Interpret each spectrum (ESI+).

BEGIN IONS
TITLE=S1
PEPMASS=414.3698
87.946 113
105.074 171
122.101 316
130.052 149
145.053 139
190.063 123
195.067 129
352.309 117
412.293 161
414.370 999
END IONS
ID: Tentative composition C28H48NO+. This scan alone may not settle the call. Elutes at 519 s.

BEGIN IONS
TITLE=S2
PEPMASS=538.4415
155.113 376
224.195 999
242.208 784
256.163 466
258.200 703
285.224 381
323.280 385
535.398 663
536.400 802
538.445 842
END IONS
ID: Tentative composition C32H60NO5+. This scan alone may not settle the call. Some main peaks are unassigned, so the spectrum may be mixed. Elutes at 521 s.

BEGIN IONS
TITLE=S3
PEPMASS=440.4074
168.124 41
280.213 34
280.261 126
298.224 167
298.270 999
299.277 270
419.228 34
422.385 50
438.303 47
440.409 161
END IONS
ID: Tentative composition C27H54NO3+. This scan alone may not settle the call. Some main peaks are unassigned, so the spectrum may be mixed. Elutes at 525 s.

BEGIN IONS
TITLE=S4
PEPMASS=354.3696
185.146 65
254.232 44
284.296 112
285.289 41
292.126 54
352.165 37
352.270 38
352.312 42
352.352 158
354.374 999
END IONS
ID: Tentative composition C23H48NO+. This scan alone may not settle the call. Elutes at 526 s.

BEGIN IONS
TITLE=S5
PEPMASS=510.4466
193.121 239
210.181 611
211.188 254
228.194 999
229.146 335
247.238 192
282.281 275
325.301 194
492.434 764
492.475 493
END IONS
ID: Tentative composition C31H60NO4+. This scan alone may not settle the call. Elutes at 529 s.

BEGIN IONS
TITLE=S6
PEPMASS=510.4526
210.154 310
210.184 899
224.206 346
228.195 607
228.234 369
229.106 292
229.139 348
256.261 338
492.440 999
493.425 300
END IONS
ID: Losses from the precursor: NH3 to 493.425, H2O to 492.440. Ranked ion formulas (unconfirmed): C31H60NO4+ 0.86. Top candidate: [M+H]+ of C31H59NO4. Under C31H60NO4+: main product ions: 493.425 C31H57O4+, 492.440 C31H58NO3+, 228.234 C14H30NO+, 228.195 C13H26NO2+, 210.184 C13H24NO+. Elutes at 530 s.

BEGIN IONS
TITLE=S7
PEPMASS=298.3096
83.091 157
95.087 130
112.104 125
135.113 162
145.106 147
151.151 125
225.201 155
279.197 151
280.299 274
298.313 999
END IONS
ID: Tentative composition C19H40NO+. Elutes at 532 s.

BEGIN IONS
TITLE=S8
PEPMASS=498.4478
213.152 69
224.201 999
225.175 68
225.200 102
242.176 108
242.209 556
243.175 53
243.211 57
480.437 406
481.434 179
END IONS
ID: Tentative composition C30H60NO4+. (p = 0.74). Elutes at 533 s.
Peaks: 224.201: C14H26NO+; 242.176: C13H24NO3+; 242.209: C14H28NO2+; 243.175: C17H23O+; 480.437: C30H58NO3+ (H2O lost)

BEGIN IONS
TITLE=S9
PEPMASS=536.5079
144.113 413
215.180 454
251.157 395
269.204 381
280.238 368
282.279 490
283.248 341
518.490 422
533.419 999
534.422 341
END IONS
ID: Tentative composition C34H66NO3+. This scan alone may not settle the call. Some main peaks are unassigned, so the spectrum may be mixed. Elutes at 535 s.

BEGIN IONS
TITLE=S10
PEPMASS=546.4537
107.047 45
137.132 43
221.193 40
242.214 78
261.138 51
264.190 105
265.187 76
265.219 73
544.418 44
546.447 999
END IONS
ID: Tentative composition C32H61NNaO4+. Another ion of the same compound would help confirm this. Elutes at 536 s.

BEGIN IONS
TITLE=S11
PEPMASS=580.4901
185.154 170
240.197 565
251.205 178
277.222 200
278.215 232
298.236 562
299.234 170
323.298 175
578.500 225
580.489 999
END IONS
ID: Tentative composition C35H66NO5+. This scan alone may not settle the call. (p = 0.79). Elutes at 537 s.
Peaks: 185.154: C11H21O2+; 240.197: C14H26NO2+; 298.236: C17H32NO3+; 323.298: C21H39O2+; 580.489: C35H66NO5+ (precursor)

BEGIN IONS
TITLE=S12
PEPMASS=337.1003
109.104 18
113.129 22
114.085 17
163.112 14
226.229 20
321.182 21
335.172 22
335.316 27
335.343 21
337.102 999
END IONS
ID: Tentative composition C18H18NaO5+. Another ion of the same compound would help confirm this. Elutes at 538 s.

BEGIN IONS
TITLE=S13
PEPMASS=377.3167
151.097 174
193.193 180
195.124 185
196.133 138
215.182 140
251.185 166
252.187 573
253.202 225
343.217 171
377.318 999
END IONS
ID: Tentative composition C28H41+. This scan alone may not settle the call. Elutes at 539 s.

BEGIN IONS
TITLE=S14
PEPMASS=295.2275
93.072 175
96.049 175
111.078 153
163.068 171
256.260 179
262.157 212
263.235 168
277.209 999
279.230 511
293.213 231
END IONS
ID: Tentative composition C18H31O3+. This scan alone may not settle the call. Elutes at 542 s.

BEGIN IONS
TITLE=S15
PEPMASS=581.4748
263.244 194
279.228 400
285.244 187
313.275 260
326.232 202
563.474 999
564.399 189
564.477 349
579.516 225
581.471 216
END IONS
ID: Tentative composition C35H65O6+. This scan alone may not settle the call. Some main peaks are unassigned, so the spectrum may be mixed. Elutes at 550 s.

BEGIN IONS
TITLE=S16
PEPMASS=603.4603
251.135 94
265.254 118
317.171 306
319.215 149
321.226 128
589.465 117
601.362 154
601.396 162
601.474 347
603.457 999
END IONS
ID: Tentative composition C35H64NaO6+. Another ion of the same compound would help confirm this. Elutes at 552 s.

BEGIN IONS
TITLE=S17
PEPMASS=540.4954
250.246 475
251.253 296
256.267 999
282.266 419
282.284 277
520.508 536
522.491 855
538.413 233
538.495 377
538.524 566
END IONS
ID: Tentative composition C33H66NO4+. Some main peaks are unassigned, so the spectrum may be mixed. Elutes at 554 s.

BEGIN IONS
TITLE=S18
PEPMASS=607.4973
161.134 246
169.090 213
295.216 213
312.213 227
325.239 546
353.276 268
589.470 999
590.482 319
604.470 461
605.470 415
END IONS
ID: Tentative composition C37H67O6+. This scan alone may not settle the call. Some main peaks are unassigned, so the spectrum may be mixed. Elutes at 556 s.

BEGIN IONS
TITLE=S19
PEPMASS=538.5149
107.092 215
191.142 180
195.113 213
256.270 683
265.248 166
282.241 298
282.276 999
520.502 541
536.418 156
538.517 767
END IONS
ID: Tentative composition C34H68NO3+. Elutes at 557 s.

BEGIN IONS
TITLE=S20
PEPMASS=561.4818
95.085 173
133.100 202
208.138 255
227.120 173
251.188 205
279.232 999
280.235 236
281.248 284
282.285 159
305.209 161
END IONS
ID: Tentative composition C36H65O4+. This scan alone may not settle the call. Some main peaks are unassigned, so the spectrum may be mixed. Elutes at 557 s.

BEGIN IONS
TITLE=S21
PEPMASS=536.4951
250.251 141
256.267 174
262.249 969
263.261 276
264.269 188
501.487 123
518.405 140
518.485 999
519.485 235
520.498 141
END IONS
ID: Losses from the precursor: H2O to 518.485. Elutes at 562 s.

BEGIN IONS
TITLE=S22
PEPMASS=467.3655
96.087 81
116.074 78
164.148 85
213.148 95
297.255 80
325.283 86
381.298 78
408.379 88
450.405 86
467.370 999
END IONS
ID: Unknown. Elutes at 563 s.

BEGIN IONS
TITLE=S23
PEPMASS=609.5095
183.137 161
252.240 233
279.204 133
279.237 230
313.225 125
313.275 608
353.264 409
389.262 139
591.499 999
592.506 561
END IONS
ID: Tentative composition C37H69O6+. Elutes at 576 s.
Peaks: 183.137: C11H19O2+; 313.275: C19H37O3+; 591.499: C37H67O5+ (H2O lost)

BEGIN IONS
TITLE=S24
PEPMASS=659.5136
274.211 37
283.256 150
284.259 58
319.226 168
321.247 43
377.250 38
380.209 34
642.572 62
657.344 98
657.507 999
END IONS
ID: Tentative composition C39H72NaO6+. This scan alone may not settle the call. Elutes at 577 s.

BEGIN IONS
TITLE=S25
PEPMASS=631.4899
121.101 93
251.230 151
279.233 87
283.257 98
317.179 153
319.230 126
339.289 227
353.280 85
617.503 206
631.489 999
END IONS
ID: Tentative composition C37H68NaO6+. Another ion of the same compound would help confirm this. Elutes at 577 s.

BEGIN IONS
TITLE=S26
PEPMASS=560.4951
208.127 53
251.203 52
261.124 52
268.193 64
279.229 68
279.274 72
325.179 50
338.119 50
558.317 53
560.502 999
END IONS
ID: Tentative composition C34H67NNaO3+. Another ion of the same compound would help confirm this. Elutes at 594 s.

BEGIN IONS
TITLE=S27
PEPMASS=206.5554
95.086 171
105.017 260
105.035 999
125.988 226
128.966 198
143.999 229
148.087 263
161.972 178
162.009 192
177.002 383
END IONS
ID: Not annotated. Elutes at 601 s.

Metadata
Organism or sample type: Homo sapiens
Acquired on: maXis
Extract: 80% methanol
Treatment: decomposition of donor body outdoors
Clinical group: deceased
Method: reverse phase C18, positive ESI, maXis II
Material: skin swab
Data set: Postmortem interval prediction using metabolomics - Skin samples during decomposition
